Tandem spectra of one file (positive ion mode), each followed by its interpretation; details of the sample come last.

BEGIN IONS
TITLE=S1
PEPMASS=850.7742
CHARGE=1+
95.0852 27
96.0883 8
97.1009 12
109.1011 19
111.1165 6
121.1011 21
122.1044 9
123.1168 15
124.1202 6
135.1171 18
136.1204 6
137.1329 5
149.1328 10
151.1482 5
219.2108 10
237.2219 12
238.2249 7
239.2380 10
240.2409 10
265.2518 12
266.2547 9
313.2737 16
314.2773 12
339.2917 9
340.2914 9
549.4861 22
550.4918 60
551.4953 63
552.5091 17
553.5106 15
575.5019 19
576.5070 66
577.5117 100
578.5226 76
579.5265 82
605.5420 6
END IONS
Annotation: The ion is C53H102NO6+. What was isolated is the M+2 isotope of that ion. Elutes at 27.9 min.

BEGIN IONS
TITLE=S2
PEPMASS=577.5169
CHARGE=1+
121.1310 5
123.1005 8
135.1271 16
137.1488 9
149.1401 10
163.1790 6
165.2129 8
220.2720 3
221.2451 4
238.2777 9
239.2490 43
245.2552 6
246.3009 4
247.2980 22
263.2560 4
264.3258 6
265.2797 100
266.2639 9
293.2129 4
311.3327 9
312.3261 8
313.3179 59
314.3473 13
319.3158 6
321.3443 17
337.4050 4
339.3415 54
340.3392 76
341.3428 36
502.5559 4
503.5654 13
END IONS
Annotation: The ion is C37H69O4+. A better scan would help confirm this. Elutes at 27.9 min.

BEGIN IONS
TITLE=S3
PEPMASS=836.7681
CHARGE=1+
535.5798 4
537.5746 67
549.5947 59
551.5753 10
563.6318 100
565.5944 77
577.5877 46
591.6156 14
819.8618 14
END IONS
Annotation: Tentative composition C52H102NO6+. A better scan would help confirm this. Elutes at 27.9 min.

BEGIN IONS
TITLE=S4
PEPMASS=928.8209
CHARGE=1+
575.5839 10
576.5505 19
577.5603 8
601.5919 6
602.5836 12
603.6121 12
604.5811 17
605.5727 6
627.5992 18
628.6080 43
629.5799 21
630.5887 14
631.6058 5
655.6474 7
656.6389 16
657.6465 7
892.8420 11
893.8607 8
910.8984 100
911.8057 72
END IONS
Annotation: The ion is C59H108NO6+. What was isolated is the M+2 isotope of that ion. Elutes at 27.9 min.

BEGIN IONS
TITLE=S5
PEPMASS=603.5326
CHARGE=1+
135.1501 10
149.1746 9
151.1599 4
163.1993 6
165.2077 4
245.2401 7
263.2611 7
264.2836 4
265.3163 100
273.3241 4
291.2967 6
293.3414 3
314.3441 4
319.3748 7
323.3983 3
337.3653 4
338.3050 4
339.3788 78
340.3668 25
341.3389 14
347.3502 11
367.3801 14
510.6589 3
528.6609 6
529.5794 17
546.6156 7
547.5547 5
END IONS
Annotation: The ion is C39H71O4+. A better scan would help confirm this. Elutes at 27.9 min.

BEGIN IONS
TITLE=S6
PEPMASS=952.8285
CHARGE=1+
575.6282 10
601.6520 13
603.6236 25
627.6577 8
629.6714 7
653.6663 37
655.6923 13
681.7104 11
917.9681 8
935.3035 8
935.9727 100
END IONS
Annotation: Tentative composition C61H110NO6+. A better scan would help confirm this. Elutes at 28.0 min.

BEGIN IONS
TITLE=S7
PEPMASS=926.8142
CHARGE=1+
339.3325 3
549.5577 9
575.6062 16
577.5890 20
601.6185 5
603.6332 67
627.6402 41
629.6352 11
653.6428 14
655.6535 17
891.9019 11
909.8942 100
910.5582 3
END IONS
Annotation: Tentative composition C59H108NO6+. Elutes at 28.0 min.

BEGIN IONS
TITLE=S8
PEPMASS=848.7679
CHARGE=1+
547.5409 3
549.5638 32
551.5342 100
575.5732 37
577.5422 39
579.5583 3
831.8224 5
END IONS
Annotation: The ion is C53H102NO6+. A better scan would help confirm this. Elutes at 28.0 min.

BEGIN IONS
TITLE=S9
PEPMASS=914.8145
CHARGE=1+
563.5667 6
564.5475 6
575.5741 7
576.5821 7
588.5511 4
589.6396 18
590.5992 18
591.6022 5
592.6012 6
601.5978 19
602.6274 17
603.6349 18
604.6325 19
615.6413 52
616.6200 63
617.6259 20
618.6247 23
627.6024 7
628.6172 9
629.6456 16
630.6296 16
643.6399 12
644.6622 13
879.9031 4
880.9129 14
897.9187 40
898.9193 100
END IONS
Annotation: Tentative composition C58H108NO6+. Elutes at 28.0 min.

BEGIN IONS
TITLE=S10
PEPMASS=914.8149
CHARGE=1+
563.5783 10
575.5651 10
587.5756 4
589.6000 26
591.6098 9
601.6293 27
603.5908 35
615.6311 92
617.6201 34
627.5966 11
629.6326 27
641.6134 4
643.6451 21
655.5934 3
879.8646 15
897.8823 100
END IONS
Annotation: Tentative composition C58H108NO6+. A better scan would help confirm this. Elutes at 28.1 min.

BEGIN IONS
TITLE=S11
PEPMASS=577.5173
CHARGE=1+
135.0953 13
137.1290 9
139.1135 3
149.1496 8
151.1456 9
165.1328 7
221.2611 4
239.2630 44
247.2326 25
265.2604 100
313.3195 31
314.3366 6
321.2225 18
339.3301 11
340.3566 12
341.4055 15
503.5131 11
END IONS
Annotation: The ion is C37H69O4+. A better scan would help confirm this. Elutes at 28.1 min.

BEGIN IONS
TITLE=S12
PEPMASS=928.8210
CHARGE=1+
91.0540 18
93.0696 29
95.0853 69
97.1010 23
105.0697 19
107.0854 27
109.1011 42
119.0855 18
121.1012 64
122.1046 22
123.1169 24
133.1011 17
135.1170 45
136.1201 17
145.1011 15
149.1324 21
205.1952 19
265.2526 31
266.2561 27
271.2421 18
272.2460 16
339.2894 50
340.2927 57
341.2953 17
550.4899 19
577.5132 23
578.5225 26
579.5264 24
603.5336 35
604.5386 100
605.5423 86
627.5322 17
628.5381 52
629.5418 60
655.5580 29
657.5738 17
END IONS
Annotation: Tentative composition C59H108NO6+. What was isolated is the M+2 isotope of that ion. Elutes at 28.1 min.

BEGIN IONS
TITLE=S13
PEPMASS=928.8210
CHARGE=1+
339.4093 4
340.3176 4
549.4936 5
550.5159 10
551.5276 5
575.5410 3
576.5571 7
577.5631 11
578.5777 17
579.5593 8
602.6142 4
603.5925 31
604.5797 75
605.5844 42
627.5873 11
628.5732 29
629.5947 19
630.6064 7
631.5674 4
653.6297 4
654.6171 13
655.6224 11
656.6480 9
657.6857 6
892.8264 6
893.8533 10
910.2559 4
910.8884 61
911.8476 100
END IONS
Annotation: Tentative composition C59H108NO6+. What was isolated is the M+2 isotope of that ion. Elutes at 28.1 min.

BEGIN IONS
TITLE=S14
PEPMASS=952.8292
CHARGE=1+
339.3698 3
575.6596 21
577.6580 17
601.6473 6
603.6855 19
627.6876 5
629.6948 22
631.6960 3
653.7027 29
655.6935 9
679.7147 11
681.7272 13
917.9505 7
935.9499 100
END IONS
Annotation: Tentative composition C61H110NO6+. Elutes at 28.1 min.

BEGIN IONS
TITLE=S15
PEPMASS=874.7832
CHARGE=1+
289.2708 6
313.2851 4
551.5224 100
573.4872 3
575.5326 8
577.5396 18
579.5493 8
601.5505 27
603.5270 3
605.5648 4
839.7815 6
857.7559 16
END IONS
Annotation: Tentative composition C55H104NO6+. Elutes at 28.1 min.

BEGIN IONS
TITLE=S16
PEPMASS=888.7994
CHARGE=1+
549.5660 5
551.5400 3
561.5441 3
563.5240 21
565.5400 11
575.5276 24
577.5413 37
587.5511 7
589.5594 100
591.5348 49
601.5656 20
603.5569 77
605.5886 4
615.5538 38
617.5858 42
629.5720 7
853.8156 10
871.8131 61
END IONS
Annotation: Tentative composition C56H106NO6+. Elutes at 28.1 min.
Peaks:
  575.5276 C37H69NO3+•
  591.5348 C38H71O4+
  603.5569 C36H75O6+
  615.5538 C37H75O6+
  617.5858 C41H77O3+
  629.5720 C38H77O6+

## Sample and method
Species: Homo sapiens
Acquired on: LTQ Orbitrap Velos
Sample: method: lipidomics LC-MS/MS positive mode, LTQ Orbitrap Velos; material: hepatocarcinoma cell line cells; time: 72 h; extract: chloroform/methanol lipid phase (MPLEx); treatment: mock infection (no virus)
Project: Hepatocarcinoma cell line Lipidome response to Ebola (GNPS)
Tags: omics, lipidomics, Ebola
